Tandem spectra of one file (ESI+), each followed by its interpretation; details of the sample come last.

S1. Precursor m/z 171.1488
55.0546 4 C4H7+
72.0447 47 C3H6NO+ (loss of C6H13N)
83.0858 13 C6H11+ (loss of C3H8N2O)
88.9529 4
89.0712 72 C3H9N2O+ (loss of C6H10)
171.1491 100 precursor
Identity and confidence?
Likely formula C9H18N2O ([M+H]+, ion C9H19N2O+). (p = 0.90). Observed at 1203 s.
Candidates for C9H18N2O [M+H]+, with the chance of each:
- 14% 3-Cyclohexyl-1,1-dimethylurea, CN(C)C(=O)NC1CCCCC1
- 86% not listed

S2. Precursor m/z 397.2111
75.0443 2 C3H7O2+
108.0808 3 C7H10N+
126.0916 3 C7H12NO+
149.0595 3 C9H9O2+
159.0679 3
160.0754 3 C10H10NO+
174.0913 52 C11H12NO+
175.0947 6
186.0915 4 C12H12NO+
188.1066 2 C12H14NO+
192.1015 2 C11H14NO2+
200.1069 10 C13H14NO+
204.1017 2 C12H14NO2+
210.1124 5 C11H16NO3+
212.1076 3 C14H14NO+
224.1279 10 C12H18NO3+
229.1336 4 C14H17N2O+
236.1279 7 C13H18NO3+
328.1539 4 C19H22NO4+ (loss of C4H7N)
365.1862 2 C22H25N2O3+ (loss of CH4O)
395.1952 5
397.2120 100 precursor
Annotation?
[M+H]+ of C23H28N2O4; a weak lead is Paynantheine, C=CC1CN2CCc3c([nH]c4cccc(OC)c34)C2CC1C(=COC)C(=O)OC or something close to it. (p = 0.51). Observed at 1204 s.
Candidates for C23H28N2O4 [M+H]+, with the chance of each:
- 33% Paynantheine, C=CC1CN2CCc3c([nH]c4cccc(OC)c34)C2CC1C(=COC)C(=O)OC
- 67% not listed

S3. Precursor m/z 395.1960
108.0808 6 C7H10N+
126.0913 7 C7H12NO+
149.0596 5 C9H9O2+
159.0677 5
160.0755 5 C10H10NO+
174.0912 100 C11H12NO+
178.0862 5 C10H12NO2+
186.0912 7 C12H12NO+
188.1068 5 C12H14NO+
192.1016 5 C11H14NO2+
200.1068 21 C13H14NO+
204.1016 6 C12H14NO2+
210.1121 11 C11H16NO3+
212.1071 7 C14H14NO+
224.1278 21 C12H18NO3+
227.1177 8 C14H15N2O+
229.1335 8 C14H17N2O+
236.1278 16 C13H18NO3+
279.1490 5 C18H19N2O+
328.1539 8 C19H22NO4+ (loss of C4H5N)
365.1853 6 C22H25N2O3+ (loss of CH2O)
395.1962 33 precursor
What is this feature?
Likely formula C23H26N2O4 ([M+H]+, ion C23H27N2O4+). (p = 0.82). Observed at 1204 s.

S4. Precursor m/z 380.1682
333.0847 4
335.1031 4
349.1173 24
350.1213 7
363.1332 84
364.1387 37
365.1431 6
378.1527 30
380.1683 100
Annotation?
Candidate ion formulas, none certain: C19H26NO7+, score 0.14. Observed at 1205 s.

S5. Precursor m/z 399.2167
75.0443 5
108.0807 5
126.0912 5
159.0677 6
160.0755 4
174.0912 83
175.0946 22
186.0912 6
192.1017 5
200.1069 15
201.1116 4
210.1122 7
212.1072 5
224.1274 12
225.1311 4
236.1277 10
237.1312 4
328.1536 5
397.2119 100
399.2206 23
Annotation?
Low-mass fragments fit 108.0807 C7H10N+, 75.0443 C3H7O2+. Observed at 1207 s.

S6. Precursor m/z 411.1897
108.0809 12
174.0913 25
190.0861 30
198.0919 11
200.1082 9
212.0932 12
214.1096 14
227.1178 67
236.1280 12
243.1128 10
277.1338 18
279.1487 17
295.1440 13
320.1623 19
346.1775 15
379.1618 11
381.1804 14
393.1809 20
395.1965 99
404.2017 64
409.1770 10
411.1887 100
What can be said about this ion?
Neutral losses: H2O to 393.1809, CH2O to 381.1804, C5H8O4 to 279.1487. Low-mass fragments fit 108.0809 C7H10N+. Observed at 1207 s.

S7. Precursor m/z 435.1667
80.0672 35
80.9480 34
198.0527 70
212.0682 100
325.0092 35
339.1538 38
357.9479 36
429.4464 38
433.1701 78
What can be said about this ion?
Best ion formula, uncertain: C23H28KN2O4+. Another ion of the same compound would help confirm this. Observed at 1207 s.

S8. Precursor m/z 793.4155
174.0912 25 C11H12NO+
200.1069 6 C13H14NO+
224.1280 7 C12H18NO3+
236.1288 7 C13H18NO3+
397.2121 100 C23H29N2O4+
398.2152 29
Best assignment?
Best ion formula, uncertain: C46H57N4O8+. (p = 0.84). Observed at 1207 s.

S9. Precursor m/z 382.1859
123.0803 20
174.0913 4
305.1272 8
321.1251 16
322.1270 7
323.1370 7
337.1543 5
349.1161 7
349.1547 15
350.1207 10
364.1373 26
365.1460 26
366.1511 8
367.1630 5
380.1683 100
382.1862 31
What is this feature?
Candidate ion formulas, none certain: C19H28NO7+, score 0.26. Observed at 1209 s.

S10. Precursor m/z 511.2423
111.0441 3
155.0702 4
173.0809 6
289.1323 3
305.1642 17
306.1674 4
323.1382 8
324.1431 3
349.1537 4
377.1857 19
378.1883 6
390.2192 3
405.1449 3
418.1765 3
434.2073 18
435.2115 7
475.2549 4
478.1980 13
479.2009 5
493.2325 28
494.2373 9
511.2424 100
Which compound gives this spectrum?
Neutral losses: H2O to 493.2325. Candidate ion formulas, none certain: C26H36N2NaO7+, score 0.28. Observed at 1209 s.

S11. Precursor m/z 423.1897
75.0444 100 C3H7O2+
76.0478 5
250.1100 5
273.1019 4 C18H13N2O+
289.1333 32 C19H17N2O+
290.1368 7
301.0983 5
309.1599 12 C19H21N2O2+
317.1278 49 C20H17N2O2+
318.1301 12
333.1227 9 C20H17N2O3+ (loss of C4H10O2)
347.1372 9 C21H19N2O3+ (loss of C3H8O2)
348.1441 5
349.1536 36 C21H21N2O3+ (loss of C3H6O2)
350.1577 9
363.1712 14 C22H23N2O3+ (loss of C2H4O2)
364.1736 4
423.1933 47 precursor
What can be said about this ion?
Best ion formula, uncertain: C24H27N2O5+. (p = 0.71). Observed at 1210 s.

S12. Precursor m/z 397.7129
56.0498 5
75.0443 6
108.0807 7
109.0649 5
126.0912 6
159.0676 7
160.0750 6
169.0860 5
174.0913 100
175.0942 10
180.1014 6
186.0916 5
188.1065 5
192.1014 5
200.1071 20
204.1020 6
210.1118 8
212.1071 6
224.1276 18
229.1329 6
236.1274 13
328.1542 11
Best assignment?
Low-mass fragments fit 108.0807 C7H10N+, 75.0443 C3H7O2+, 56.0498 C3H6N+. Observed at 1210 s.

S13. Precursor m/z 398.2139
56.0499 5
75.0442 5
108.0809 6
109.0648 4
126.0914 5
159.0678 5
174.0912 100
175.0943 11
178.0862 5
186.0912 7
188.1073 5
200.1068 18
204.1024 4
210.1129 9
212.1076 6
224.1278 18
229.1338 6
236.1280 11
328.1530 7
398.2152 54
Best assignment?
Low-mass fragments fit 108.0809 C7H10N+, 75.0442 C3H7O2+. Observed at 1210 s.

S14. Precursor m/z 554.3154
69.0702 13 C5H9+
83.0494 13 C5H7O+
101.0599 21 C5H9O2+
111.0442 52 C6H7O2+
129.0546 27 C6H9O3+
147.0651 11 C6H11O4+
155.0701 100 C8H11O3+
156.0738 8
173.0807 68 C8H13O4+
215.1282 14 C11H19O4+
217.1070 64 C10H17O5+
218.1104 8
259.1536 12 C13H23O5+
261.1330 16 C12H21O6+
303.1798 23 C15H27O6+
321.1910 7 C15H29O7+
431.2276 35
432.2314 11
433.2061 25
475.2506 8
519.2801 30 C25H43O11+ (loss of H2O + NH3)
520.2804 11
What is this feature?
Best ion formula, uncertain: C25H48NO12+. (p = 0.58). Observed at 1211 s.

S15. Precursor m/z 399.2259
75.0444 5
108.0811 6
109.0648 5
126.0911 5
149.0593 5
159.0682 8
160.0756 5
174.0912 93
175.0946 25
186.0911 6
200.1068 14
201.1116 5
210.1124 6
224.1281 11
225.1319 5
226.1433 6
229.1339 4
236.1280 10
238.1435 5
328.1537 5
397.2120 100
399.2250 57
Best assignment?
Low-mass fragments fit 108.0811 C7H10N+, 75.0444 C3H7O2+. Candidate ion formulas, none certain: C23H31N2O4+, score 0.10. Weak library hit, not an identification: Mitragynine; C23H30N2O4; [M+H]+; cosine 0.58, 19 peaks. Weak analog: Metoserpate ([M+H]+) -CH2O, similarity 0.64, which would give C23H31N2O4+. Observed at 1211 s.

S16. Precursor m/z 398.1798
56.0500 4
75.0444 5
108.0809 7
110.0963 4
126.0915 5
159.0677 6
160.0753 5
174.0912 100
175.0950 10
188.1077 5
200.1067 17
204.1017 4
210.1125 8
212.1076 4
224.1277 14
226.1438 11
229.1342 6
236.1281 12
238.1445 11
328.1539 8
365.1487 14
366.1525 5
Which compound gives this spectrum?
Neutral losses: C6H10O5 to 236.1281. Candidate ion formulas, none certain: C19H28NO8+, score 0.55. Top candidate: [M+NH4]+ of C19H24O8. Under C19H28NO8+: fragment formulas: 238.1445 C13H20NO3+, 236.1281 C13H18NO3+, 226.1438 C12H20NO3+, 224.1277 C12H18NO3+, 212.1076 C14H14NO+, 210.1125 C11H16NO3+, 204.1017 C12H14NO2+, 200.1067 C13H14NO+, 188.1077 C12H14NO+, 174.0912 C11H12NO+, 160.0753 C10H10NO+, 75.0444 C3H7O2+. Observed at 1215 s.

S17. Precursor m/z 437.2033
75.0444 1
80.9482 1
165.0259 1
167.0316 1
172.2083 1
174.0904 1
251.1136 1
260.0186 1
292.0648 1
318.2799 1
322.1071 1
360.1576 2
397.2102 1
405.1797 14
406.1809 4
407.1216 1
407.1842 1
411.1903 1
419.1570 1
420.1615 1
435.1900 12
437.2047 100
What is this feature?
The ion is C23H30N2NaO5+. Another ion of the same compound would help confirm this. Observed at 1215 s.

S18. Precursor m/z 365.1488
197.1075 5 C13H13N2+
215.0817 2 C12H11N2O2+
251.1537 5 C17H19N2+
276.1243 2 C15H18NO4+ (loss of C6H3N)
304.1191 3 C19H16N2O2+•
305.1271 5 C19H17N2O2+ (loss of C2H4O2)
306.1329 2
307.1056 3
307.1434 7 C19H19N2O2+ (loss of C2H2O2)
319.1443 8 C20H19N2O2+ (loss of CH2O2)
321.1215 2
332.1122 3
333.1208 3
335.1009 2 C19H15N2O4+ (loss of C2H6)
335.1383 9 C20H19N2O3+ (loss of CH2O)
336.1427 4
337.1542 8 C20H21N2O3+ (loss of CO)
338.1586 2
347.1375 7 C21H19N2O3+ (loss of H2O)
350.1244 2 C20H18N2O4+•
363.1333 11
365.1488 100 precursor
What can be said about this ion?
Best ion formula, uncertain: C21H21N2O4+. (p = 0.62). Observed at 1217 s.

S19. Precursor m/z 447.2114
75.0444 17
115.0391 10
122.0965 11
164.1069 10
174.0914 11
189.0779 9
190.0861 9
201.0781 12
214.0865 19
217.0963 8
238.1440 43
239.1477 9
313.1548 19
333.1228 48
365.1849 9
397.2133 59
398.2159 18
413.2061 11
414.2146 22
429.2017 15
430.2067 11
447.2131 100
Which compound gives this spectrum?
Neutral losses: H2O to 429.2017. Low-mass fragments fit 122.0965 C8H12N+, 115.0391 C5H7O3+, 75.0444 C3H7O2+. Candidate ion formulas, none certain: C23H31N2O7+, score 0.46. Observed at 1217 s.

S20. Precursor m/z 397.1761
75.0443 5 C3H7O2+
108.0809 5 C7H10N+
110.0966 7 C7H12N+
126.0915 5 C7H12NO+
159.0677 5
160.0758 5 C10H10NO+
174.0913 100 C11H12NO+
175.0945 8
188.1071 5 C12H14NO+
200.1070 15 C13H14NO+
210.1125 7 C11H16NO3+
212.1076 5 C14H14NO+
224.1277 13 C12H18NO3+
226.1438 12 C12H20NO3+
227.1178 5 C14H15N2O+
229.1334 5 C14H17N2O+
236.1280 9 C13H18NO3+
238.1437 11 C13H20NO3+
328.1536 7 C19H22NO4+ (loss of C3H3NO)
365.1486 19 C21H21N2O4+ (loss of CH4O)
367.2010 5
395.1963 13
What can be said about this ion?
Best ion formula, uncertain: C22H25N2O5+. (p = 0.56). Observed at 1218 s.

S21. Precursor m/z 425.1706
267.1129 8 C16H15N2O2+
279.1489 8 C18H19N2O+
281.1648 11 C18H21N2O+
309.1593 100 C19H21N2O2+
310.1626 22
393.1817 9
397.2122 9
Which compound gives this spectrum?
Best ion formula, uncertain: C23H25N2O6+. (p = 0.80). Observed at 1221 s.

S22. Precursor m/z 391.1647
75.0443 3 C3H7O2+
149.0233 10 C8H5O3+
212.0942 2
262.1104 2
277.1335 5 C18H17N2O+
289.1332 3 C19H17N2O+
290.1399 4
291.1480 2 C19H19N2O+
302.1046 2 C19H14N2O2+•
305.1291 2 C19H17N2O2+ (loss of C4H6O2)
317.1276 6 C20H17N2O2+ (loss of C3H6O2)
318.1342 2
319.1444 2 C20H19N2O2+ (loss of C3H4O2)
333.1244 3 C20H17N2O3+ (loss of C3H6O)
347.1373 1 C21H19N2O3+ (loss of C2H4O)
348.1467 1
359.1377 4 C22H19N2O3+ (loss of CH4O)
361.1187 1 C21H17N2O4+ (loss of C2H6)
376.1413 20 C22H20N2O4+•
377.1466 8
378.1570 11 C22H22N2O4+•
391.1650 100 precursor
Which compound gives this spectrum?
Best ion formula, uncertain: C23H23N2O4+. (p = 0.56). Observed at 1221 s.

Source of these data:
Organism: Mitragyna speciosa
Mass spectrometer: Q Exactive Plus
Sample: material: leaf; method: positive mode, Q Exactive Plus; strain: red vein
Dataset: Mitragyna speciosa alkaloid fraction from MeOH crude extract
